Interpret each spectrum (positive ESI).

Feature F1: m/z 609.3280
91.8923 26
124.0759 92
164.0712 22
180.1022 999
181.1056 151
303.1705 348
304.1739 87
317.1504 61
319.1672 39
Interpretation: Ion formula probably C33H45N4O7+. Class: Tetrapyrroles and derivatives. Observed at 3.6 min.
Peak assignments: 124.0759 C7H10NO+; 180.1022 C10H14NO2+; 303.1705 C17H23N2O3+; 317.1504 C17H21N2O4+

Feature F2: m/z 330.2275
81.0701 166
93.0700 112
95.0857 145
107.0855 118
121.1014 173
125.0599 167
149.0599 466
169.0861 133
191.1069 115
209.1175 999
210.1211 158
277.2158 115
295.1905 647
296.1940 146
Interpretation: Ion formula probably C17H32NO5+. Observed at 3.6 min.
Candidates for C17H28O5 [M+NH4]+, with the chance of each: 0.20 CC(=O)OC1C(C(C)(C)O)CCC2(C)OC2CCC2(C)OC12; 0.05 CC(=O)OC1C(C(C)C)CCC2(C)OC2CC(O)C2(C)OC12; 0.04 Dihydrobotrydial, CC(=O)OC1CC(C)C2C(O)OCC3(C)CC(C)(C)C1C23O; 0.71 none of these
Peak assignments: 81.0701 C6H9+; 93.0700 C7H9+; 95.0857 C7H11+; 107.0855 C8H11+; 121.1014 C9H13+; 125.0599 C7H9O2+; 149.0599 C9H9O2+; 169.0861 C9H13O3+; 295.1905 C17H27O4+ (H2O + NH3 lost)

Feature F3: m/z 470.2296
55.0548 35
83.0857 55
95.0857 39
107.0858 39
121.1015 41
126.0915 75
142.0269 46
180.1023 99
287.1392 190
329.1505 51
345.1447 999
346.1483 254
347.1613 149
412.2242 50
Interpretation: Ion formula probably C25H32N3O6+. Observed at 3.6 min.
Peak assignments: 83.0857 C6H11+; 121.1015 C9H13+; 126.0915 C7H12NO+; 180.1023 C10H14NO2+; 287.1392 C16H19N2O3+; 329.1505 C18H21N2O4+; 345.1447 C18H21N2O5+; 347.1613 C18H23N2O5+; 412.2242 C23H30N3O4+ (C2H2O2 lost)

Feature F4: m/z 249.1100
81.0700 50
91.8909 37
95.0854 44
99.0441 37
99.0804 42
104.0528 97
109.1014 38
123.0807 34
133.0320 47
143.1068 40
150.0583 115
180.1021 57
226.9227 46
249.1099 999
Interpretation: Likely formula C12H18O4 ([M+Na]+, ion C12H18NaO4+). This scan alone may not settle the call. Observed at 3.6 min.
Peak assignments: 81.0700 C6H9+; 95.0854 C7H11+; 99.0441 C5H7O2+; 99.0804 C6H11O+; 109.1014 C8H13+; 123.0807 C8H11O+; 143.1068 C8H15O2+; 249.1099 C12H18NaO4+ precursor

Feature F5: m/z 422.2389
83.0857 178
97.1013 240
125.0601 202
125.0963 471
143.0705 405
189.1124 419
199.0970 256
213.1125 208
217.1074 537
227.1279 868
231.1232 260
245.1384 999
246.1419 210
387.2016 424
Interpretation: Ion formula probably C19H36NO9+. Observed at 3.6 min.
Peak assignments: 83.0857 C6H11+; 97.1013 C7H13+; 125.0601 C7H9O2+; 125.0963 C8H13O+; 143.0705 C7H11O3+; 189.1124 C9H17O4+; 199.0970 C10H15O4+; 213.1125 C11H17O4+; 217.1074 C10H17O5+; 227.1279 C12H19O4+; 231.1232 C11H19O5+; 245.1384 C12H21O5+; 387.2016 C19H31O8+ (H2O + NH3 lost)

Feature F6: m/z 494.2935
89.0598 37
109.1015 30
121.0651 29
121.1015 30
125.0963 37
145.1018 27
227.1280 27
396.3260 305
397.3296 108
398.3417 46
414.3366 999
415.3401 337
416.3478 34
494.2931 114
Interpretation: Likely formula C27H43NO5S ([M+H]+, ion C27H44NO5S+). Observed at 3.6 min.
Peak assignments: 396.3260 C27H42NO+ (H2O4S lost); 398.3417 C27H44NO+ (O4S lost); 414.3366 C27H44NO2+ (SO3 lost); 494.2931 C27H44NO5S+ precursor

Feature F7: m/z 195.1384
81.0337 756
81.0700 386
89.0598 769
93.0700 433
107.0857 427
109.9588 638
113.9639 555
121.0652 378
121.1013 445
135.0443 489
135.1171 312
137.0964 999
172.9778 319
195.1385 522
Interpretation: Likely formula C12H18O2 ([M+H]+, ion C12H19O2+). Observed at 3.6 min.
Peak assignments: 81.0337 C5H5O+; 81.0700 C6H9+; 93.0700 C7H9+; 107.0857 C8H11+ (C4H8O2 lost); 121.0652 C8H9O+ (C4H10O lost); 121.1013 C9H13+ (C3H6O2 lost); 135.1171 C10H15+ (C2H4O2 lost); 137.0964 C9H13O+ (C3H6O lost); 195.1385 C12H19O2+ precursor

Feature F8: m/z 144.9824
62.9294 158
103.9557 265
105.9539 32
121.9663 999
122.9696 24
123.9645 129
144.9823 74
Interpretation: Reads as inorganic or metal-containing ion. Observed at 3.6 min.

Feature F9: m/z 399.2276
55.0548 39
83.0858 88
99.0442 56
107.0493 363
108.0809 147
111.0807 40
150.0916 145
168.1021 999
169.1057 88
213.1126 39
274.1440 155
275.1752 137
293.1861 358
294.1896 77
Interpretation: Likely formula C23H30N2O4 ([M+H]+, ion C23H31N2O4+). Observed at 3.8 min.
Peak assignments: 83.0858 C6H11+; 99.0442 C5H7O2+; 107.0493 C7H7O+; 108.0809 C7H10N+; 111.0807 C7H11O+; 150.0916 C9H12NO+; 168.1021 C9H14NO2+; 274.1440 C16H20NO3+; 275.1752 C16H23N2O2+; 293.1861 C16H25N2O3+

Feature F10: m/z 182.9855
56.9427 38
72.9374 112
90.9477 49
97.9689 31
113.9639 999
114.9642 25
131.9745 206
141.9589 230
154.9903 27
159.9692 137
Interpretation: Reads as inorganic or metal-containing ion. Observed at 3.5 min.

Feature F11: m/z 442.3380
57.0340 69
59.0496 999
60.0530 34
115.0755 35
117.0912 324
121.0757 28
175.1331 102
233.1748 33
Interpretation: [M+NH4]+ of C21H44O8, probably PPG (7), CC(O)COC(C)COC(C)COC(C)COC(C)COC(C)COC(C)CO. Class: Organooxygen compounds. Observed at 3.7 min.
Candidates for C21H44O8 [M+NH4]+, with the chance of each: 0.85 PPG (7), CC(O)COC(C)COC(C)COC(C)COC(C)COC(C)COC(C)CO; 0.03 CC(O)COCC(C)OCC(C)OCC(C)OCC(C)OCC(C)OCC(C)O; 0.12 none of these
Peak assignments: 57.0340 C3H5O+; 59.0496 C3H7O+; 117.0912 C6H13O2+; 175.1331 C9H19O3+

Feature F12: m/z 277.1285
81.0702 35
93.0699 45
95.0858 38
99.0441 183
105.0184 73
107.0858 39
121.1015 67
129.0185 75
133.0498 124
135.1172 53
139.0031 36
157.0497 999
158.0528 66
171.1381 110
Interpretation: Likely Triethyl citrate, CCOC(=O)CC(O)(CC(=O)OCC)C(=O)OCC or a close isomer (C12H20O7, [M+H]+). Observed at 3.7 min.
Candidates for C12H20O7 [M+H]+, with the chance of each: 0.36 Triethyl citrate, CCOC(=O)CC(O)(CC(=O)OCC)C(=O)OCC; 0.64 none of these
Peak assignments: 93.0699 C7H9+; 99.0441 C5H7O2+; 105.0184 C3H5O4+; 121.1015 C9H13+; 129.0185 C5H5O4+; 133.0498 C5H9O4+; 135.1172 C10H15+; 157.0497 C7H9O4+; 171.1381 C10H19O2+

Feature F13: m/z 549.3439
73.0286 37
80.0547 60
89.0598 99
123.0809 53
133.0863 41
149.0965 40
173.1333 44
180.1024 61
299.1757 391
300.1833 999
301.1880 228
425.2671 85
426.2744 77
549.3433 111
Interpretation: Likely formula C32H44N4O4 ([M+H]+, ion C32H45N4O4+). This scan alone may not settle the call. Observed at 3.8 min.
Peak assignments: 123.0809 C8H11O+; 149.0965 C10H13O+; 173.1333 C13H17+; 180.1024 C10H14NO2+; 299.1757 C18H23N2O2+; 300.1833 C18H24N2O2+•; 426.2744 C25H36N3O3+; 549.3433 C32H45N4O4+ precursor

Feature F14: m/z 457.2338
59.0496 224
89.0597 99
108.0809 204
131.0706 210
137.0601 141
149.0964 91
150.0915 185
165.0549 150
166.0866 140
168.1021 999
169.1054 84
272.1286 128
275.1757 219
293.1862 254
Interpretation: Ion formula probably C25H33N2O6+. This scan alone may not settle the call. Observed at 3.8 min.
Peak assignments: 59.0496 C3H7O+; 108.0809 C7H10N+; 131.0706 C6H11O3+; 137.0601 C8H9O2+; 149.0964 C10H13O+; 150.0915 C9H12NO+; 165.0549 C9H9O3+; 166.0866 C9H12NO2+; 168.1021 C9H14NO2+; 272.1286 C16H18NO3+; 275.1757 C16H23N2O2+; 293.1862 C16H25N2O3+

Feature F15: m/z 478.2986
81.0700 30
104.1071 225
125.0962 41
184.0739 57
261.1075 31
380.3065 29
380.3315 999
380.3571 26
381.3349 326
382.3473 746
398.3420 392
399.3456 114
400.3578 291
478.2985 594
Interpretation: Ion formula probably C27H44NO4S+. Class: Steroids and steroid derivatives. Observed at 3.7 min.
Peak assignments: 104.1071 C5H14NO+; 125.0962 C8H13O+; 380.3315 C27H42N+ (H2O4S lost); 382.3473 C27H44N+ (O4S lost); 398.3420 C27H44NO+ (SO3 lost); 478.2985 C27H44NO4S+ precursor

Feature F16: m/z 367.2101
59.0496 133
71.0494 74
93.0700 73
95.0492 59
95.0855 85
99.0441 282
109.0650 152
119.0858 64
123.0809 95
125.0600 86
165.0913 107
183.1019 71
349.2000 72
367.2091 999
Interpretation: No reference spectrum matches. Candidate ion formulas, none certain: C18H32NaO6+ 0.22. Losses from the precursor: H2O to 349.2000. Low-mass fragments fit 125.0600 C7H9O2+, 123.0809 C8H11O+, 119.0858 C9H11+, 109.0650 C7H9O+, 99.0441 C5H7O2+, 95.0855 C7H11+, 95.0492 C6H7O+, 93.0700 C7H9+, 71.0494 C4H7O+, 59.0496 C3H7O+. Observed at 3.5 min.

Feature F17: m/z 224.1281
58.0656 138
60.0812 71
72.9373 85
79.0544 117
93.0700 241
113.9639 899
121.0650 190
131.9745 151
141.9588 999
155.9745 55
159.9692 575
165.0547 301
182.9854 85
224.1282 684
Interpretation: The ion is C12H18NO3+. This scan alone may not settle the call. Much of the strong signal is not assigned to this ion. Observed at 3.5 min.

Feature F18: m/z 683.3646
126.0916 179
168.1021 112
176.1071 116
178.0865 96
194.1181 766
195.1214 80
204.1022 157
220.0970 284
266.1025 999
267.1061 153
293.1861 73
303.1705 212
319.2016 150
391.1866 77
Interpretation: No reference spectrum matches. Formula: undetermined. Low-mass fragments fit 126.0916 C7H12NO+. Observed at 3.8 min.

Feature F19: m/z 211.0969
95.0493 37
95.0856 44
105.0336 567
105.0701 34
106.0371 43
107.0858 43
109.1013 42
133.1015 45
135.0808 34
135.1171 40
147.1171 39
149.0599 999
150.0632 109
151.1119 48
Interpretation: [M+H]+ of C11H14O4; a weak lead is 2-(2-Hydroxyethoxy)ethyl benzoate, O=C(OCCOCCO)c1ccccc1 or something close to it. Class: Benzene and substituted derivatives. Observed at 3.5 min.
Candidates for C11H14O4 [M+H]+, with the chance of each: 0.42 2-(2-Hydroxyethoxy)ethyl benzoate, O=C(OCCOCCO)c1ccccc1; 0.58 none of these
Peak assignments: 95.0856 C7H11+; 105.0336 C7H5O+; 107.0858 C8H11+; 109.1013 C8H13+; 133.1015 C10H13+ (CH2O4 lost); 149.0599 C9H9O2+ (C2H6O2 lost)

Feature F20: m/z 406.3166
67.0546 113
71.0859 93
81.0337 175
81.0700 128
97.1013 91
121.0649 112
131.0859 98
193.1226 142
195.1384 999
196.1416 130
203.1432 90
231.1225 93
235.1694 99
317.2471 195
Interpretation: Likely formula C21H40O6 ([M+NH4]+, ion C21H44NO6+). Observed at 3.6 min.
Peak assignments: 67.0546 C5H7+; 71.0859 C5H11+; 81.0337 C5H5O+; 81.0700 C6H9+; 97.1013 C7H13+; 121.0649 C8H9O+; 131.0859 C10H11+; 193.1226 C12H17O2+; 195.1384 C12H19O2+; 203.1432 C14H19O+; 317.2471 C21H33O2+ (H11NO4 lost)

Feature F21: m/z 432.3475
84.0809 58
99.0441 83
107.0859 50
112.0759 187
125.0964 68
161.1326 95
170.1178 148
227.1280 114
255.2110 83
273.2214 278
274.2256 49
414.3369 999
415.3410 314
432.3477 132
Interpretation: [M+H]+ of C27H45NO3; a weak lead is CC1CNC2C(C)C3C(CC4C5CCC6CC(O)CCC6(C)C5CCC43C)OC2(O)C1 or something close to it. Class: Steroids and steroid derivatives. Observed at 3.7 min.
Candidates for C27H45NO3 [M+H]+, with the chance of each: 0.35 CC1CNC2C(C)C3C(CC4C5CCC6CC(O)CCC6(C)C5CCC43C)OC2(O)C1; 0.06 CC1CNC2(CC1O)OC1CC3C4CCC5CC(O)CCC5(C)C4CCC3(C)C1C2C; 0.03 Peimine, CC1CCC2N(C1)CC1C3CC4C(CC(O)C5CC(O)CCC54C)C3CCC1C2(C)O; 0.56 none of these
Peak assignments: 84.0809 C5H10N+; 99.0441 C5H7O2+; 107.0859 C8H11+; 112.0759 C6H10NO+; 125.0964 C8H13O+; 161.1326 C12H17+; 170.1178 C9H16NO2+; 255.2110 C19H27+; 273.2214 C19H29O+; 414.3369 C27H44NO2+ (H2O lost); 432.3477 C27H46NO3+ precursor

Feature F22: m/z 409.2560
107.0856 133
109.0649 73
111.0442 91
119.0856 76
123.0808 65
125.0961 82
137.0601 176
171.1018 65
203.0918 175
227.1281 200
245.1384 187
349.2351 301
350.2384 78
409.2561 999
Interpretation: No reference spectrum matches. Formula: undetermined. Losses from the precursor: C2H4O2 to 349.2351. Low-mass fragments fit 171.1018 C9H15O3+, 123.0808 C8H11O+, 119.0856 C9H11+, 111.0442 C6H7O2+, 109.0649 C7H9O+, 107.0856 C8H11+. Observed at 3.5 min.

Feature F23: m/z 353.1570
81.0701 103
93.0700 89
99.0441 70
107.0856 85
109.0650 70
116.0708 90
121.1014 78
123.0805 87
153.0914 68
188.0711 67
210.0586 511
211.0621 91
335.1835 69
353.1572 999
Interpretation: The ion is C16H26NaO7+. This ion alone may not settle the call. Observed at 3.5 min.

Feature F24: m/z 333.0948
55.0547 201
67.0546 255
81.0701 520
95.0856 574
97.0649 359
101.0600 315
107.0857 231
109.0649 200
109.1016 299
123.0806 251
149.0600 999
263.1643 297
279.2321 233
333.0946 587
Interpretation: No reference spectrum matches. Candidate ion formulas, none certain: C10H22O10P+ 0.66; C15H18NaO7+ 0.22. If right, neutral C10H21O10P, [M+H]+. Assuming C10H22O10P+: assigned ions: 149.0600 C9H9O2+, 123.0806 C8H11O+, 109.1016 C8H13+, 109.0649 C7H9O+, 107.0857 C8H11+, 101.0600 C5H9O2+, 97.0649 C6H9O+, 95.0856 C7H11+, 81.0701 C6H9+, 67.0546 C5H7+, 55.0547 C4H7+. Observed at 3.7 min.

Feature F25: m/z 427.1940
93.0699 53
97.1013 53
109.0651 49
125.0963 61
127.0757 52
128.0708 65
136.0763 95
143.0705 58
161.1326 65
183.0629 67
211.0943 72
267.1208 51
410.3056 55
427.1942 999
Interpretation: Likely formula C19H32O9 ([M+Na]+, ion C19H32NaO9+). This scan alone may not settle the call. Observed at 3.6 min.
Peak assignments: 93.0699 C7H9+; 97.1013 C7H13+; 109.0651 C7H9O+; 125.0963 C8H13O+; 127.0757 C7H11O2+; 143.0705 C7H11O3+; 161.1326 C12H17+; 183.0629 C7H12NaO4+; 211.0943 C9H16NaO4+; 267.1208 C12H20NaO5+; 427.1942 C19H32NaO9+ precursor

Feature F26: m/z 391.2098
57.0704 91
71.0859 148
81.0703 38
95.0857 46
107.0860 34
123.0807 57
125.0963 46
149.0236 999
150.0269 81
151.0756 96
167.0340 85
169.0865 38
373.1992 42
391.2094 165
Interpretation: Ion formula probably C20H32NaO6+. Observed at 3.7 min.
Peak assignments: 57.0704 C4H9+; 71.0859 C5H11+; 95.0857 C7H11+; 123.0807 C8H11O+; 125.0963 C8H13O+; 149.0236 C8H5O3+; 151.0756 C9H11O2+; 167.0340 C8H7O4+; 373.1992 C20H30NaO5+ (H2O lost); 391.2094 C20H32NaO6+ precursor

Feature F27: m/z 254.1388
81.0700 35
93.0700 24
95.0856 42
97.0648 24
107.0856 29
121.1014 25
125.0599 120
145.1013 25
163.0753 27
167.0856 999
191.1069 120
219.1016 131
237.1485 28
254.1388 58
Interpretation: The ion is C13H20NO4+. Observed at 3.5 min.

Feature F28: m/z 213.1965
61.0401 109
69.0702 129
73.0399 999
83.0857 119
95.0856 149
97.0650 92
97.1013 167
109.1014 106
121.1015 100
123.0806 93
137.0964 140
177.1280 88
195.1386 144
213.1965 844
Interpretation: Likely formula C12H24N2O ([M+H]+, ion C12H25N2O+). Observed at 3.7 min.
Peak assignments: 69.0702 C5H9+; 73.0399 C2H5N2O+; 83.0857 C6H11+; 95.0856 C7H11+; 97.0650 C6H9O+; 97.1013 C7H13+; 109.1014 C8H13+; 121.1015 C9H13+ (C3H12N2O lost); 213.1965 C12H25N2O+ precursor

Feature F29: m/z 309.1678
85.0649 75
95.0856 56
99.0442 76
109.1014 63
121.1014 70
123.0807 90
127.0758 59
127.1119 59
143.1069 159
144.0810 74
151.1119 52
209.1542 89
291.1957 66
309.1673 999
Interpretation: Likely formula C15H26O5 ([M+Na]+, ion C15H26NaO5+). Observed at 3.8 min.
Peak assignments: 85.0649 C5H9O+; 95.0856 C7H11+; 99.0442 C5H7O2+; 109.1014 C8H13+; 121.1014 C9H13+; 123.0807 C8H11O+; 127.0758 C7H11O2+; 127.1119 C8H15O+; 143.1069 C8H15O2+; 151.1119 C10H15O+; 209.1542 C13H21O2+; 309.1673 C15H26NaO5+ precursor

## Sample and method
Source: Homo sapiens
Instrument: Q Exactive
Study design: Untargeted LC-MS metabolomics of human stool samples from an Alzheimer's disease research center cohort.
Sample: material: stool
Study: U19 Stanford ADRC Samples
Accession: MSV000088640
